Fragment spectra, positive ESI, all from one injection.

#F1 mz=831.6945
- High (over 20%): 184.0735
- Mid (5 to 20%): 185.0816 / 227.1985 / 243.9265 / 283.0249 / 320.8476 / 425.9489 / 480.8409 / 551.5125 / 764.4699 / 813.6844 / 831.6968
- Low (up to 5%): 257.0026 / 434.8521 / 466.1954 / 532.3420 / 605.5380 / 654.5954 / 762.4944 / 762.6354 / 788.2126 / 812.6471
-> Likely formula C47H95N2O7P ([M+H]+, ion C47H96N2O7P+). Class: Glycerophospholipids. RT = 13.2 min.
Assigned peaks: 831.6968 = C47H96N2O7P+ (precursor); 813.6844 = C47H94N2O6P+; 762.6354 = C43H89NO7P+; 654.5954 = C40H81NO3P+; 551.5125 = C34H67N2O3+; 227.1985 = C14H27O2+; 185.0816 = C9H13O4+; 184.0735 = C5H15NO4P+

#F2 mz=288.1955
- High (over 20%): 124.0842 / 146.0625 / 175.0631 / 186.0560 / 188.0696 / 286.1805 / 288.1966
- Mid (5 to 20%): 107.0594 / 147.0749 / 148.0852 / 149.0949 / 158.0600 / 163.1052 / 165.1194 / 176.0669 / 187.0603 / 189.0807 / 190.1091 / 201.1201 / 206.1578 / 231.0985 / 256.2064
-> The ion is C18H26NO2+. Much of the strong signal is not assigned to this ion. RT = 12.9 min

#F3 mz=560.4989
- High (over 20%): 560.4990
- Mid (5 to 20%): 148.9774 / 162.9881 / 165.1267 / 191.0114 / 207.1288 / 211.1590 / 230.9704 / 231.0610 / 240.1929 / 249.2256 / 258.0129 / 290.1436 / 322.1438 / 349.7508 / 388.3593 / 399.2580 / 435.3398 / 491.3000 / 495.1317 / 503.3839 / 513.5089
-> The ion is C34H67NNaO3+. This ion alone may not settle the call. RT = 13.1 min

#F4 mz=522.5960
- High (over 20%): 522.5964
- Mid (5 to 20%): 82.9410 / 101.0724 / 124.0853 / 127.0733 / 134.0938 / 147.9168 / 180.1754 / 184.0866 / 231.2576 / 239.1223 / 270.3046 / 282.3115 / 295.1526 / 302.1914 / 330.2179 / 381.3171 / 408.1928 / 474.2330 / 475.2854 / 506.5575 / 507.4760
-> Best ion formula, uncertain: C36H76N+. A better scan would help confirm this. RT = 12.9 min

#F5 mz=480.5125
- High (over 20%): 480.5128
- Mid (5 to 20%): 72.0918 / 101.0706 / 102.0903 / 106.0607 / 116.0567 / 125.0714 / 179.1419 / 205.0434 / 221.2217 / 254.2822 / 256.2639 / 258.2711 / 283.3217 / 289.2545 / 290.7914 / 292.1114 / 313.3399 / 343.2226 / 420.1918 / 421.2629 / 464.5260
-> Best ion formula, uncertain: C32H66NO+. A better scan would help confirm this. RT = 12.9 min

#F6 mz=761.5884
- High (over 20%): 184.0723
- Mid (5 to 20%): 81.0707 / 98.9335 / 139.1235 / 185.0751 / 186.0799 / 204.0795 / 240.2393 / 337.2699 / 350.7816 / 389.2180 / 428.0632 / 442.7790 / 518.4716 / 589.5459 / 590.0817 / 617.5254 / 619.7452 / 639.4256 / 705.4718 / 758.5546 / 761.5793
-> By mass alone: 139.1235 C8H15N2+, 81.0707 C6H9+. RT = 13.3 min

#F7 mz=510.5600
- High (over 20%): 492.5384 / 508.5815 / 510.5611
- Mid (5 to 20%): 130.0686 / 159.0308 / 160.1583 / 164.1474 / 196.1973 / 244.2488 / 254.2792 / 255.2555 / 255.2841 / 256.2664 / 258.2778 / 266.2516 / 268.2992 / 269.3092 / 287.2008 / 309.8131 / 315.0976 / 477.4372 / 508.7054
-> Best ion formula, uncertain: C34H72NO+. Much of the strong signal is not assigned to this ion. RT = 13.0 min

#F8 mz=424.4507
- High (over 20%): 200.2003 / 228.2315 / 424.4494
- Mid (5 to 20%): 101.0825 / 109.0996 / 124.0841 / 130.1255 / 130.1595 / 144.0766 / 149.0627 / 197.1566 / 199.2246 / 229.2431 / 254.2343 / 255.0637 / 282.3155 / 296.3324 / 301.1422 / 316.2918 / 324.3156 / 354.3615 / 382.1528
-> Best ion formula, uncertain: C28H58NO+. Much of the strong signal is not assigned to this ion. RT = 13.0 min

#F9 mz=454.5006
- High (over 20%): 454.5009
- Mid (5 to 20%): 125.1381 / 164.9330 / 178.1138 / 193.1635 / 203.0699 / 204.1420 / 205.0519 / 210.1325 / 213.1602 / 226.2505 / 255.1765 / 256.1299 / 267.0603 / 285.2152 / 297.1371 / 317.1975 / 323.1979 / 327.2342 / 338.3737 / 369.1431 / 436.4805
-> Best ion formula, uncertain: C30H64NO+. A better scan would help confirm this. Much of the strong signal is not assigned to this ion. RT = 13.1 min

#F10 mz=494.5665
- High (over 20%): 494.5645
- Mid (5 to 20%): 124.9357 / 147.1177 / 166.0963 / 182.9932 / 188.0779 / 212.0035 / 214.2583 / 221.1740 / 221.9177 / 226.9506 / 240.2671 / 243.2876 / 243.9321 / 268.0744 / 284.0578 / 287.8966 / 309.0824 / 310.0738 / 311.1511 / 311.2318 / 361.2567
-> Best ion formula, uncertain: C34H72N+. RT = 13.2 min

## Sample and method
Organism or sample type: Pseudomonas aeruginosa
Mass spectrometer: maXis
Study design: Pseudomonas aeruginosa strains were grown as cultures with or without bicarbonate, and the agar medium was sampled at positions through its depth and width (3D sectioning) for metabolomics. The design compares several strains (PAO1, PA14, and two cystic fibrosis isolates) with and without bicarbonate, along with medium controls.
Sample: treatment: bicarbonate; strain: PACF09
Dataset: Bicarbonate and Pseudomonas 3D
Tags: 3D Microbial culture
